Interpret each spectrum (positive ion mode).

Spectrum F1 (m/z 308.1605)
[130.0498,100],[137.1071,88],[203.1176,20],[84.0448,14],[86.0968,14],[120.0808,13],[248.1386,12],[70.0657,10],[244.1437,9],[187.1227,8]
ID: By mass alone: 137.1071 C8H13N2+, 130.0498 C5H8NO3+, 120.0808 C8H10N+, 86.0968 C5H12N+, 84.0448 C4H6NO+, 70.0657 C4H8N+. RT = 9.0 min

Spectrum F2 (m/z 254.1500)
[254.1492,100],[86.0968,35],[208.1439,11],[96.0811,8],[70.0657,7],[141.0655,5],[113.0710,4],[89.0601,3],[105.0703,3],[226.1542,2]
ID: By mass alone: 113.0710 C5H9N2O+, 105.0703 C8H9+, 96.0811 C6H10N+, 89.0601 C4H9O2+, 86.0968 C5H12N+, 70.0657 C4H8N+. Possible markers: 86.0968 (leucine or isoleucine immonium), 70.0657 (proline immonium). RT = 9.0 min

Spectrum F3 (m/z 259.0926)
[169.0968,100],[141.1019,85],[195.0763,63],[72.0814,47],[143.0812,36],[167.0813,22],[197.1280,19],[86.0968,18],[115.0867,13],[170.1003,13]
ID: By mass alone: 143.0812 C6H11N2O2+, 115.0867 C5H11N2O+, 86.0968 C5H12N+, 72.0814 C4H10N+. Possible markers: 86.0968 (leucine or isoleucine immonium). RT = 9.0 min

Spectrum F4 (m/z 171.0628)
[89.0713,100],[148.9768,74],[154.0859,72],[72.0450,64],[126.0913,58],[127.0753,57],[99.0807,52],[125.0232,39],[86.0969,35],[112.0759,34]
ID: By mass alone: 99.0807 C6H11O+, 89.0713 C3H9N2O+. RT = 9.0 min

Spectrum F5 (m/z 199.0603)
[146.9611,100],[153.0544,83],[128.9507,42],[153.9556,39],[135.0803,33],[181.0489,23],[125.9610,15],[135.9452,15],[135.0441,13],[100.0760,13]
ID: Not annotated. RT = 9.0 min

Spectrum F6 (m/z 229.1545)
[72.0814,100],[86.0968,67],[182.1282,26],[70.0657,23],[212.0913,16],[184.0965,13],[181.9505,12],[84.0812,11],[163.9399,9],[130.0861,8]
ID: By mass alone: 86.0968 C5H12N+, 84.0812 C5H10N+, 72.0814 C4H10N+, 70.0657 C4H8N+. Possible markers: 86.0968 (leucine or isoleucine immonium), 70.0657 (proline immonium). RT = 8.9 min

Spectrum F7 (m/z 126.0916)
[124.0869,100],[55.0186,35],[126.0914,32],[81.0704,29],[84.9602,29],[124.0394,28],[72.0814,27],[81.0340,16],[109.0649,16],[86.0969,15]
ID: By mass alone: 109.0649 C7H9O+, 86.0969 C5H12N+, 81.0704 C6H9+, 81.0340 C5H5O+, 72.0814 C4H10N+, 55.0186 C3H3O+. Possible markers: 86.0969 (leucine or isoleucine immonium). RT = 9.0 min

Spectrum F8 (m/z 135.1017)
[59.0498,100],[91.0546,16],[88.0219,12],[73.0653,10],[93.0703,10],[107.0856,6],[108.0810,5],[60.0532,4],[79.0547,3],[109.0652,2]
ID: By mass alone: 73.0653 C4H9O+, 59.0498 C3H7O+. RT = 9.0 min

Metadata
Sample origin: Nostoc punctiforme
Acquired on: Q Exactive
Preparation in this study: Colonies and surrounding agar extracted; analysed by UPLC-MS on a Q Exactive.
Sample metadata: genotype: wild type; extract: colony and surrounding agar; medium: BG110 agar (no nitrogen); strain: ATCC 29133 (PCC 73102)
Title: Nostoc punctiforme ATCC 29133
